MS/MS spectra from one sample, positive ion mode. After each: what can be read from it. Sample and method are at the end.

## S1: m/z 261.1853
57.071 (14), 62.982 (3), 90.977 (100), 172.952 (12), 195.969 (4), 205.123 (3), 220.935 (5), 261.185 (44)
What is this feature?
Best ion formula, uncertain: C17H25O2+. This spectrum alone may not be enough to confirm it. Some main peaks are unassigned, so the spectrum may be mixed. Eluted at 297 s.

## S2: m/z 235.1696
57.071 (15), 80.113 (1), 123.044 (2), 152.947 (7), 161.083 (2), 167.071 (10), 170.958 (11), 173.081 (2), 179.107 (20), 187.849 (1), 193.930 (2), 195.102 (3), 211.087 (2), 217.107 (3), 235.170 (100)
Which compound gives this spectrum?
[M+H]+ of C15H22O2; best candidate, uncertain: 3,5-Ditert-butyl-4-hydroxybenzaldehyde, CC(C)(C)c1cc(C=O)cc(C(C)(C)C)c1O. Eluted at 294 s.

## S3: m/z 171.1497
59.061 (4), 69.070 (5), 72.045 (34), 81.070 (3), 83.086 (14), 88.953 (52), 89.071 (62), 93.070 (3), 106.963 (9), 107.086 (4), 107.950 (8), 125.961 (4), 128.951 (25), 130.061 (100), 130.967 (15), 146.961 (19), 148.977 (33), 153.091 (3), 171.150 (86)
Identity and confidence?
C9H19N2O+; most likely C9H18N2O as [M+H]+. No structure assigned. Some main peaks are unassigned, so the spectrum may be mixed. Eluted at 296 s.

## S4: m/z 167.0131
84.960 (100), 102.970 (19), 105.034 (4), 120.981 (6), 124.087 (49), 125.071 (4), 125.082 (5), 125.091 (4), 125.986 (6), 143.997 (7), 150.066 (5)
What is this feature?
Probably not a sample metabolite as such: calcium adduct ion, CaC5H7N2O2+. Confidence 0.89. Eluted at 304 s.

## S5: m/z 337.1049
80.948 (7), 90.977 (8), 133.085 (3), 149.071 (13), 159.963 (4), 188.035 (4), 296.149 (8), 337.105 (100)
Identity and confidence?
Ion formula C18H18NaO5+; adduct and structure open. This ion alone may not settle the call. Eluted at 303 s.

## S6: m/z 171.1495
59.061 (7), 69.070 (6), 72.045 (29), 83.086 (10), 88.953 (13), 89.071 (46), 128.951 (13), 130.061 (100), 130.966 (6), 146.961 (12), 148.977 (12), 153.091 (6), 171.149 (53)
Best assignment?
C9H19N2O+; most likely C9H18N2O as [M+H]+. No structure assigned. Some main peaks are unassigned, so the spectrum may be mixed. Eluted at 307 s.

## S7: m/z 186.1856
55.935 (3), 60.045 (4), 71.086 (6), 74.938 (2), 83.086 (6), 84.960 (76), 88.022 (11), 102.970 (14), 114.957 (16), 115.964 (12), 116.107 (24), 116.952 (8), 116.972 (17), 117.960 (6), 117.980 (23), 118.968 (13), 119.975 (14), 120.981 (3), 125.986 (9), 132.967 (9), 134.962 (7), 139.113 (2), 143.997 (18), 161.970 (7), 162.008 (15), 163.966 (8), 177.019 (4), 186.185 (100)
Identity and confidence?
C11H24NO+; most likely C11H23NO as [M+H]+. No structure assigned. Some main peaks are unassigned, so the spectrum may be mixed. Eluted at 297 s.

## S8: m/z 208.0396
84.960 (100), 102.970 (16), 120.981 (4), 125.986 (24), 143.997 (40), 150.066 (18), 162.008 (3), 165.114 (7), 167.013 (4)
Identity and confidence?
Probably not a sample metabolite as such: calcium adduct ion, CaC7H10N3O2+. Confidence 0.80. Eluted at 303 s.

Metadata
Acquired on: Q Exactive
Preparation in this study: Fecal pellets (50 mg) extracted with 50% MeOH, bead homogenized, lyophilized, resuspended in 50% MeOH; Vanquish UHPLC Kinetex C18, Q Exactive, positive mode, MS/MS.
This injection: run type: medium control; material: water
Study: ONR RatStudy
Tags: Sleep Deprivation
